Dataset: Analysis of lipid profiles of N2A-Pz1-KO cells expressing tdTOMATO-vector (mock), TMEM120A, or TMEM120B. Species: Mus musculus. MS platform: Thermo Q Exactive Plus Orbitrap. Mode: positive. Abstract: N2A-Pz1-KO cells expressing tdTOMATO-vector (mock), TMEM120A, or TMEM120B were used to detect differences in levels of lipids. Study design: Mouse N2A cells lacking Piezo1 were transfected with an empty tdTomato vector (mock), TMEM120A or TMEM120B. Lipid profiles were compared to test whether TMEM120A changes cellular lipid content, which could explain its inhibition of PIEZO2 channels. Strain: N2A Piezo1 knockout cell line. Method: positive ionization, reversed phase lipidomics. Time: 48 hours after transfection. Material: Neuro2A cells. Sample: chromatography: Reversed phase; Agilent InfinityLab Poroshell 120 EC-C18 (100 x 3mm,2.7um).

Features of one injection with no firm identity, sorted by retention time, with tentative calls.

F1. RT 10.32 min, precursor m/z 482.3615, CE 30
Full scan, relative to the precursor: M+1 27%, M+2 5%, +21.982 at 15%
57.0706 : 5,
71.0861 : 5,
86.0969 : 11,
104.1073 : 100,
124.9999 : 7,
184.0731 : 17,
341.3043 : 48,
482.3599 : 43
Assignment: Tentatively the lipid LPC O-16:0 (C24H52NO6P, [M+H]+).
Peak formulas, by exact mass: 57.0706 C4H9+; 71.0861 C5H11+; 86.0969 C5H12N+; 104.1073 C5H14NO+; 124.9999 C2H6O4P+; 184.0731 C5H15NO4P+; 482.3599 C24H53NO6P+ precursor

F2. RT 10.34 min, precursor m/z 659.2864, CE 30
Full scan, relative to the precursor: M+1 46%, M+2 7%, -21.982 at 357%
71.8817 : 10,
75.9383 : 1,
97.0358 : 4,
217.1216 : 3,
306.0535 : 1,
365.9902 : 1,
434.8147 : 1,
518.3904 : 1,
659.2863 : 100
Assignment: Ion formula probably C33H50NaO8P2+. This ion alone may not settle the call.

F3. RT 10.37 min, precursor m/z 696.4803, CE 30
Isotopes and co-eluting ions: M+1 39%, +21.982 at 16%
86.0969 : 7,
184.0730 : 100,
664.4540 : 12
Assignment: Tentatively the lipid PC 27:0;O2 (C35H70NO10P, [M+H]+).
Peak formulas, by exact mass: 86.0969 C5H12N+; 184.0730 C5H15NO4P+

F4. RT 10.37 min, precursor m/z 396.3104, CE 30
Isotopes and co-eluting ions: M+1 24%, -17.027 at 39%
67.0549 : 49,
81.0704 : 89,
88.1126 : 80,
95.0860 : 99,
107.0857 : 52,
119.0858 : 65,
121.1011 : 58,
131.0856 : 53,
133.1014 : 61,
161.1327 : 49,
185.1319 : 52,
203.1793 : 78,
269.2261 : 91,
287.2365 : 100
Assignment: Composition C23H42NO4+; not identified further.
Peak formulas, by exact mass: 67.0549 C5H7+; 81.0704 C6H9+; 95.0860 C7H11+; 107.0857 C8H11+; 119.0858 C9H11+; 121.1011 C9H13+; 131.0856 C10H11+; 133.1014 C10H13+; 161.1327 C12H17+; 203.1793 C15H23+ loss of C8H19NO4; 269.2261 C20H29+ loss of C3H13NO4

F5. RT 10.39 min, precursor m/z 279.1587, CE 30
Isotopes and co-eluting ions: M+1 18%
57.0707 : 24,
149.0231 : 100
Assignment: Likely formula C16H22O4 ([M+H]+, ion C16H23O4+). Likely class: Benzene and substituted derivatives.
Chance of each structure for C16H22O4 [M+H]+: Dibutyl phthalate, CCCCOC(=O)c1ccccc1C(=O)OCCCC, p=0.30; Diisobutyl phthalate, CC(C)COC(=O)c1ccccc1C(=O)OCC(C)C, p=0.11; not listed, p=0.59
Peak formulas, by exact mass: 57.0707 C4H9+; 149.0231 C8H5O3+ loss of C8H18O

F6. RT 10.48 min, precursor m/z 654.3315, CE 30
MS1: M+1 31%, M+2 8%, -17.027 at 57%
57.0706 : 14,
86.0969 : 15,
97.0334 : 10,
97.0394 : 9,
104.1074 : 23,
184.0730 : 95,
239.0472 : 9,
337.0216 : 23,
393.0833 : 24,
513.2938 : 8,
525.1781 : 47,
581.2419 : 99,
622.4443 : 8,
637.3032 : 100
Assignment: Ion formula probably C33H54NO8P2+.

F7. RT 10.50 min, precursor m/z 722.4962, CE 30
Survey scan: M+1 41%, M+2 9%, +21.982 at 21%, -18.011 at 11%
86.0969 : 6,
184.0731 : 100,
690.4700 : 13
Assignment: Tentatively the lipid PC 29:1;O2 (C37H72NO10P, [M+H]+).
Peak formulas, by exact mass: 86.0969 C5H12N+; 184.0731 C5H15NO4P+

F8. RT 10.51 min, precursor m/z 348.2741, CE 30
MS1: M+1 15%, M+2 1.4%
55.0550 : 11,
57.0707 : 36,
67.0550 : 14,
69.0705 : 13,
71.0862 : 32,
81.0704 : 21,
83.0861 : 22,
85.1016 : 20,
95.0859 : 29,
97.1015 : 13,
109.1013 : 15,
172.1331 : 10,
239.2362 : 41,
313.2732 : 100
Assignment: Ion formula probably C18H38NO5+.
Peak formulas, by exact mass: 55.0550 C4H7+; 57.0707 C4H9+; 67.0550 C5H7+; 69.0705 C5H9+; 71.0862 C5H11+; 81.0704 C6H9+; 83.0861 C6H11+; 85.1016 C6H13+; 95.0859 C7H11+; 97.1015 C7H13+; 109.1013 C8H13+; 172.1331 C9H18NO2+ loss of C9H20O3

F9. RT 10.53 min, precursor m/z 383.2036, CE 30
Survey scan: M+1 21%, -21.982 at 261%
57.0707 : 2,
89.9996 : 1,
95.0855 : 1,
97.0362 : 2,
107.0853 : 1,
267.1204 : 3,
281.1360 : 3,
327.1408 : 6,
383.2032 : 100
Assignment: Composition C18H32NaO7+; not identified further.

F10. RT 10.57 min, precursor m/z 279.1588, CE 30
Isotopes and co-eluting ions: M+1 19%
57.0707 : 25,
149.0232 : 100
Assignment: Likely formula C16H22O4 ([M+H]+, ion C16H23O4+). Likely class: Benzene and substituted derivatives.
Chance of each structure for C16H22O4 [M+H]+: Dibutyl phthalate, CCCCOC(=O)c1ccccc1C(=O)OCCCC, p=0.30; Diisobutyl phthalate, CC(C)COC(=O)c1ccccc1C(=O)OCC(C)C, p=0.11; not listed, p=0.59
Peak formulas, by exact mass: 57.0707 C4H9+; 149.0232 C8H5O3+ loss of C8H18O

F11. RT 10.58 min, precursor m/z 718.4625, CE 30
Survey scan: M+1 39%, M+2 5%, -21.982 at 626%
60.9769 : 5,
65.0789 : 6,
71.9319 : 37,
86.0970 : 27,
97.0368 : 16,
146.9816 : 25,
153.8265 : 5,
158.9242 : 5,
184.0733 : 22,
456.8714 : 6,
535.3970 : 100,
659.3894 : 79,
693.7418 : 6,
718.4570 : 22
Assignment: Tentatively the lipid PC 27:0;O2 (C35H70NO10P, [M+Na]+).
Peak formulas, by exact mass: 86.0970 C5H12N+; 146.9816 C2H5NaO4P+; 535.3970 C30H56NaO6+ loss of C5H14NO4P; 659.3894 C32H61NaO10P+ loss of C3H9N; 718.4570 C35H70NNaO10P+ precursor

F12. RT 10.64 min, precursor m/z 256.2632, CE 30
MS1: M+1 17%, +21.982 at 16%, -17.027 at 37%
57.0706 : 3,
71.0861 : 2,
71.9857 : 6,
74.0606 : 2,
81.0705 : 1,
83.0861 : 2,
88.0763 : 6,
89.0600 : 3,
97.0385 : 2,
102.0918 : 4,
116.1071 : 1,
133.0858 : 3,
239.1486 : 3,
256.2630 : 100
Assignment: Composition C16H34NO+; not identified further.
Peak formulas, by exact mass: 57.0706 C4H9+ loss of C12H25NO; 71.0861 C5H11+ loss of C11H23NO; 74.0606 C3H8NO+ loss of C13H26; 81.0705 C6H9+ loss of C10H25NO; 83.0861 C6H11+ loss of C10H23NO; 88.0763 C4H10NO+ loss of C12H24; 102.0918 C5H12NO+ loss of C11H22; 116.1071 C6H14NO+ loss of C10H20; 256.2630 C16H34NO+ precursor

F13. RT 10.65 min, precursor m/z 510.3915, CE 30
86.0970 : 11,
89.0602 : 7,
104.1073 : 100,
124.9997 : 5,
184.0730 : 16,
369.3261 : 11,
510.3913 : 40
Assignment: Likely formula C26H56NO6P ([M+H]+, ion C26H57NO6P+). Likely class: Glycerophospholipids. The spectrum may be mixed.
Peak formulas, by exact mass: 86.0970 C5H12N+; 104.1073 C5H14NO+; 124.9997 C2H6O4P+; 184.0730 C5H15NO4P+; 510.3913 C26H57NO6P+ precursor

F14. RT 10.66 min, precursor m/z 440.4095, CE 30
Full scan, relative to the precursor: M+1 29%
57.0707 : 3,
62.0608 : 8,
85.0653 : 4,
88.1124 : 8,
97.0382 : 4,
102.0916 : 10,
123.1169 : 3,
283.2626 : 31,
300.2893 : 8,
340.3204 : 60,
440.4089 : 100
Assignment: Likely formula C27H53NO3 ([M+H]+, ion C27H54NO3+).

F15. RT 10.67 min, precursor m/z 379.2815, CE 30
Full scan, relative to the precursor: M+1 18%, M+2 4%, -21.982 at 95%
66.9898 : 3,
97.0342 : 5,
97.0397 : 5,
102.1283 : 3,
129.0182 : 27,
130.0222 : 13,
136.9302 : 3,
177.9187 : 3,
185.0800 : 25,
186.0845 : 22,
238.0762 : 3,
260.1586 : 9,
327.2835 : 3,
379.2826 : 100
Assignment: Composition C21H40NaO4+; not identified further. This ion alone may not settle the call.

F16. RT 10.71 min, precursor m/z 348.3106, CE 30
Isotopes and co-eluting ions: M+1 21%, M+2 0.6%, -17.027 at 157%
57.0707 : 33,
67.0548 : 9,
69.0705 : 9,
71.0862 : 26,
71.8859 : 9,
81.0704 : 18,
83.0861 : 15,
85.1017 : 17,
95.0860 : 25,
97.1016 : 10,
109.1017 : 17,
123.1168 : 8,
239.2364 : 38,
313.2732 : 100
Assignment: Composition C19H42NO4+; not identified further. Likely class: Glycerolipids.
Peak formulas, by exact mass: 57.0707 C4H9+; 67.0548 C5H7+; 69.0705 C5H9+; 71.0862 C5H11+; 81.0704 C6H9+; 83.0861 C6H11+; 85.1017 C6H13+; 95.0860 C7H11+; 97.1016 C7H13+; 109.1017 C8H13+; 123.1168 C9H15+

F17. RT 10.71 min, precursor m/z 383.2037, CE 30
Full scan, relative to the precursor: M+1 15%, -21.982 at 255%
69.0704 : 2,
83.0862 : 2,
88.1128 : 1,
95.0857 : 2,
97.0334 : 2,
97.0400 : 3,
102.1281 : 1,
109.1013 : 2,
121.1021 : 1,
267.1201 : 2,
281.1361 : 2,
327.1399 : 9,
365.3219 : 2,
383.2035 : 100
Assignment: Ion formula probably C18H32NaO7+.

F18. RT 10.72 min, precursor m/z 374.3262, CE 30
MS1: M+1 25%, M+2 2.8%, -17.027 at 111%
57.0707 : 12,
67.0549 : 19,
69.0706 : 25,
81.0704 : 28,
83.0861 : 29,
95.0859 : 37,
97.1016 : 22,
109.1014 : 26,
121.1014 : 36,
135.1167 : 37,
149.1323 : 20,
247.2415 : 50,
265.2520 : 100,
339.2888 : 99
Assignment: Composition C21H44NO4+; not identified further. Likely class: Glycerolipids.
Peak formulas, by exact mass: 57.0707 C4H9+; 67.0549 C5H7+; 69.0706 C5H9+; 81.0704 C6H9+; 83.0861 C6H11+; 95.0859 C7H11+; 97.1016 C7H13+; 109.1014 C8H13+; 121.1014 C9H13+; 135.1167 C10H15+; 149.1323 C11H17+

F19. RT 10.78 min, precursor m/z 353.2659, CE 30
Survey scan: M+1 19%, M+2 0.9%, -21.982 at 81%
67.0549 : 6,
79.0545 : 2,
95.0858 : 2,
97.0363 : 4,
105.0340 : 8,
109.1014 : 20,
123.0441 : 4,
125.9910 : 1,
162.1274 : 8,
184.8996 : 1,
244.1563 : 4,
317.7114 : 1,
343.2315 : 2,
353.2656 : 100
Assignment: Composition C19H38NaO4+; not identified further. This ion alone may not settle the call.

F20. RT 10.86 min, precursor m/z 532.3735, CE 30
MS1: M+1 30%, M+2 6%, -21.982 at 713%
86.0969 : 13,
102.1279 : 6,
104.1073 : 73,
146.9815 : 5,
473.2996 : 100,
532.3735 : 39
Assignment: Composition C26H56NNaO6P+; not identified further.

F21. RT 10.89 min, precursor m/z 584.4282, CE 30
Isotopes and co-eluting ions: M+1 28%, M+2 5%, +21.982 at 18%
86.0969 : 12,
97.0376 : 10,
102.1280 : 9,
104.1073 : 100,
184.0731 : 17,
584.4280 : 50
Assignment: Formula candidates: C29H63NO8P+, score 0.84. The first would be C29H62NO8P as [M+H]+. Assuming C29H63NO8P+: fragments: 184.0731 C5H15NO4P+, 104.1073 C5H14NO+, 102.1280 C6H16N+, 86.0969 C5H12N+. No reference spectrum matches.

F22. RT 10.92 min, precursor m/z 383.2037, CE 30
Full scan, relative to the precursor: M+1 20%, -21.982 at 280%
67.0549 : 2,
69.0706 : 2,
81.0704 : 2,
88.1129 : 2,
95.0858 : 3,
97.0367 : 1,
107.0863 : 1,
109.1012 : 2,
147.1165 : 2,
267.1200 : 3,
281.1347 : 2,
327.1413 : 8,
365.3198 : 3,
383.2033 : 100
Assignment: [M+Na]+ of C18H32O7; best candidate, uncertain: Tributyl citrate, CCCCOC(=O)CC(O)(CC(=O)OCCCC)C(=O)OCCCC.
Chance of each structure for C18H32O7 [M+Na]+: Tributyl citrate, CCCCOC(=O)CC(O)(CC(=O)OCCCC)C(=O)OCCCC, p=0.64; not listed, p=0.36
Peak formulas, by exact mass: 67.0549 C5H7+; 69.0706 C5H9+; 81.0704 C6H9+; 95.0858 C7H11+; 107.0863 C8H11+; 109.1012 C8H13+; 147.1165 C11H15+; 267.1200 C12H20NaO5+ loss of C6H12O2; 327.1413 C14H24NaO7+ loss of C4H8; 383.2033 C18H32NaO7+ precursor

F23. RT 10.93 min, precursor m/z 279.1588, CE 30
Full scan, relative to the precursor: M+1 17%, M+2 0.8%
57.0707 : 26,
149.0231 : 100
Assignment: Likely formula C16H22O4 ([M+H]+, ion C16H23O4+). Likely class: Benzene and substituted derivatives.
Chance of each structure for C16H22O4 [M+H]+: Dibutyl phthalate, CCCCOC(=O)c1ccccc1C(=O)OCCCC, p=0.30; Diisobutyl phthalate, CC(C)COC(=O)c1ccccc1C(=O)OCC(C)C, p=0.11; not listed, p=0.59
Peak formulas, by exact mass: 57.0707 C4H9+; 149.0231 C8H5O3+ loss of C8H18O

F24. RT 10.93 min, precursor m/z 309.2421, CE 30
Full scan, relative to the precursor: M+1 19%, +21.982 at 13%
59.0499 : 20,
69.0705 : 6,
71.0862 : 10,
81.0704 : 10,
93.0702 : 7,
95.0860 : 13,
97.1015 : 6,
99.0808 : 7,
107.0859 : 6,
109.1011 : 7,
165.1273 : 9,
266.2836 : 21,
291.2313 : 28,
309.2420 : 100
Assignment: Likely formula C19H32O3 ([M+H]+, ion C19H33O3+).
Chance of each structure for C19H32O3 [M+H]+: CCCCCc1cc(C)c(CCCCCCCCC(=O)O)o1, p=0.30; 8-(3,4-dimethyl-5-pentylfuran-2-yl)octanoic acid, CCCCCc1oc(CCCCCCCC(=O)O)c(C)c1C, p=0.03; not listed, p=0.67
Peak formulas, by exact mass: 59.0499 C3H7O+; 69.0705 C5H9+; 71.0862 C5H11+; 81.0704 C6H9+; 93.0702 C7H9+; 95.0860 C7H11+; 97.1015 C7H13+; 99.0808 C6H11O+; 107.0859 C8H11+; 109.1011 C8H13+; 165.1273 C11H17O+ loss of C8H16O2; 309.2420 C19H33O3+ precursor

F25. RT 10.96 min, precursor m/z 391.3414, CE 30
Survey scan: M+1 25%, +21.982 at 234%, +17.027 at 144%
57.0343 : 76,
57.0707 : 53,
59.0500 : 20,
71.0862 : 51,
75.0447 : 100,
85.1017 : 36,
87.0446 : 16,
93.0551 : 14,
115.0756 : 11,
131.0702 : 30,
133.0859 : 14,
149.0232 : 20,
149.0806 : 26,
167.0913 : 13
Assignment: Tentatively 3-(3-hexadecoxy-2-hydroxypropoxy)propane-1,2-diol, CCCCCCCCCCCCCCCCOCC(O)COCC(O)CO or a related isomer (C22H46O5, [M+H]+). Likely class: Glycerolipids.
Chance of each structure for C22H46O5 [M+H]+: 3-(3-hexadecoxy-2-hydroxypropoxy)propane-1,2-diol, CCCCCCCCCCCCCCCCOCC(O)COCC(O)CO, p=0.22; CC(C)CCCC(C)CCCC(C)CCCOCC(O)COCC(O)CO, p=0.14; not listed, p=0.64
Peak formulas, by exact mass: 57.0343 C3H5O+; 57.0707 C4H9+; 59.0500 C3H7O+; 71.0862 C5H11+; 75.0447 C3H7O2+; 85.1017 C6H13+; 87.0446 C4H7O2+; 93.0551 C3H9O3+; 115.0756 C6H11O2+; 131.0702 C6H11O3+; 149.0806 C6H13O4+; 167.0913 C6H15O5+

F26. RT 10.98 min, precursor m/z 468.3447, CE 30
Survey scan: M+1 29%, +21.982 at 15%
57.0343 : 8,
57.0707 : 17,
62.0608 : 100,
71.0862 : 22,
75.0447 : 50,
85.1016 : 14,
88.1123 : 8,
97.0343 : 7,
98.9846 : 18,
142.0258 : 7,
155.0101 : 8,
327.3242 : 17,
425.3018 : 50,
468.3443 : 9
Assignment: Tentatively the lipid LPE O-18:0 (C23H50NO6P, [M+H]+).
Peak formulas, by exact mass: 57.0343 C3H5O+; 57.0707 C4H9+; 62.0608 C2H8NO+; 71.0862 C5H11+; 75.0447 C3H7O2+; 85.1016 C6H13+; 88.1123 C5H14N+; 98.9846 H4O4P+; 142.0258 C2H9NO4P+; 155.0101 C3H8O5P+; 468.3443 C23H51NO6P+ precursor

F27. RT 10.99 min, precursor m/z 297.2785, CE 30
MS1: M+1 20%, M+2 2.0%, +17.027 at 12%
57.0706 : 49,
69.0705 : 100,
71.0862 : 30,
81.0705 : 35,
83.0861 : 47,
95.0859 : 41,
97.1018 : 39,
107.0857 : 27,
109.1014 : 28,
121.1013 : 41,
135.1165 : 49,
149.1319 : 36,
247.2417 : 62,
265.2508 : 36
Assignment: Tentatively the lipid FA 18:1 methyl ester (C19H36O2, [M+H]+).
Peak formulas, by exact mass: 57.0706 C4H9+; 69.0705 C5H9+; 71.0862 C5H11+; 81.0705 C6H9+; 83.0861 C6H11+; 95.0859 C7H11+; 97.1018 C7H13+; 107.0857 C8H11+ loss of C11H26O2; 109.1014 C8H13+ loss of C11H24O2; 121.1013 C9H13+ loss of C10H24O2; 135.1165 C10H15+ loss of C9H22O2; 149.1319 C11H17+ loss of C8H20O2; 247.2417 C18H31+ loss of CH6O2

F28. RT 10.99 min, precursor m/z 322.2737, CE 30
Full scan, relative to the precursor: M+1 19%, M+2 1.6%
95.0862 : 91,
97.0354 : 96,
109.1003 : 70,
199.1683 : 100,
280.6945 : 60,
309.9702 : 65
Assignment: Ion formula probably C20H36NO2+.

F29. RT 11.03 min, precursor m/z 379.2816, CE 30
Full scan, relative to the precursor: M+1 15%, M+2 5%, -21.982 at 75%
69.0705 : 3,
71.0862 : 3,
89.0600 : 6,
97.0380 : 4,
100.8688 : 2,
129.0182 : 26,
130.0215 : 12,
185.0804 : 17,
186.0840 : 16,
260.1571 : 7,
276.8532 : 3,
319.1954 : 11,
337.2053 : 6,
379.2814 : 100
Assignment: Composition C21H40NaO4+; not identified further. This ion alone may not settle the call.
